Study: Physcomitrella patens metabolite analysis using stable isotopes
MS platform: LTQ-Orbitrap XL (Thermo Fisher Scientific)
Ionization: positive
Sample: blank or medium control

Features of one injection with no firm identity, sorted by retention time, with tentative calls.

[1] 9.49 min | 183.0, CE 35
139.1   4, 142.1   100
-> Reads as inorganic or metal-containing ion. This scan alone may not settle the call. Confidence 0.78.

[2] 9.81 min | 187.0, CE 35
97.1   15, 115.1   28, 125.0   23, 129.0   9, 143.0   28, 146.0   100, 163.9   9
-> Reads as inorganic or metal-containing ion. This scan alone may not settle the call. Confidence 0.78.

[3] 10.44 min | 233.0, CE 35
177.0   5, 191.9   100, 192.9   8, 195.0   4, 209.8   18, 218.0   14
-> Reads as inorganic or metal-containing ion. Confidence 0.80.

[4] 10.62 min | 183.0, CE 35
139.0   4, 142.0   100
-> Reads as inorganic or metal-containing ion. This scan alone may not settle the call. Confidence 0.78.

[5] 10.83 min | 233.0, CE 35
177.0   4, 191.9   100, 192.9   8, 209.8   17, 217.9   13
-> Reads as inorganic or metal-containing ion. This scan alone may not settle the call. Confidence 0.78.

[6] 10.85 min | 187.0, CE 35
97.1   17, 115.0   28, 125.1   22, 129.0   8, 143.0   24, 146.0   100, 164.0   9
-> Reads as inorganic or metal-containing ion. This scan alone may not settle the call. Confidence 0.78.

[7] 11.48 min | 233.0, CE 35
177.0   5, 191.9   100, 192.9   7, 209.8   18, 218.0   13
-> Reads as inorganic or metal-containing ion. Confidence 0.65.

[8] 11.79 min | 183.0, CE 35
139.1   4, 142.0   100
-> Reads as inorganic or metal-containing ion. This scan alone may not settle the call. Confidence 0.78.

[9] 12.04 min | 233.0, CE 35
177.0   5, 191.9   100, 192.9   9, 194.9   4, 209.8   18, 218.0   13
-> Reads as inorganic or metal-containing ion. Confidence 0.65.

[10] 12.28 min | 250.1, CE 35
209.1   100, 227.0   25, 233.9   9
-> Reads as inorganic or metal-containing ion. This scan alone may not settle the call. Confidence 0.78.

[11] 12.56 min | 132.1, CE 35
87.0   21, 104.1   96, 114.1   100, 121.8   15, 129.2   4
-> Composition C6H14NO2+; not identified further.

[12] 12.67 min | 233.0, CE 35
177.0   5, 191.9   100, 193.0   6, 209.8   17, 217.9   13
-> Reads as inorganic or metal-containing ion. Confidence 0.65.

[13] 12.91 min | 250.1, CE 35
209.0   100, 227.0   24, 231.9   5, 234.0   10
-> Reads as inorganic or metal-containing ion. This scan alone may not settle the call. Confidence 0.78.

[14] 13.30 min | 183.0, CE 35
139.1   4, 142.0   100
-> Reads as inorganic or metal-containing ion. This scan alone may not settle the call. Confidence 0.78.

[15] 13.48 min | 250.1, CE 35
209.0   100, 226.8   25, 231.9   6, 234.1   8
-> Reads as inorganic or metal-containing ion. Confidence 0.65.

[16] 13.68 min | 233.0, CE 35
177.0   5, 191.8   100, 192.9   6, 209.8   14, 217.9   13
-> Reads as inorganic or metal-containing ion. This scan alone may not settle the call. Confidence 0.78.

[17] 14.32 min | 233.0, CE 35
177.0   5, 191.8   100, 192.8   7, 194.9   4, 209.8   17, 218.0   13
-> Reads as inorganic or metal-containing ion. Confidence 0.80.

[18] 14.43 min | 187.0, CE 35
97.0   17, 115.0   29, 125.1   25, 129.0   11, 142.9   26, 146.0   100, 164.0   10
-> Reads as inorganic or metal-containing ion. This scan alone may not settle the call. Confidence 0.78.

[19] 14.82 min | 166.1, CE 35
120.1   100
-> Tentative composition C9H12NO2+. This scan alone may not settle the call.

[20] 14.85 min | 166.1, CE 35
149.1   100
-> Tentative composition C9H12NO2+. This scan alone may not settle the call. Confidence 0.69.

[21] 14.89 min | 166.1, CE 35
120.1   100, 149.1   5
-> Tentative composition C9H12NO2+. This scan alone may not settle the call.

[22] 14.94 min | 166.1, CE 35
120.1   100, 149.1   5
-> Tentative composition C9H12NO2+. This scan alone may not settle the call.
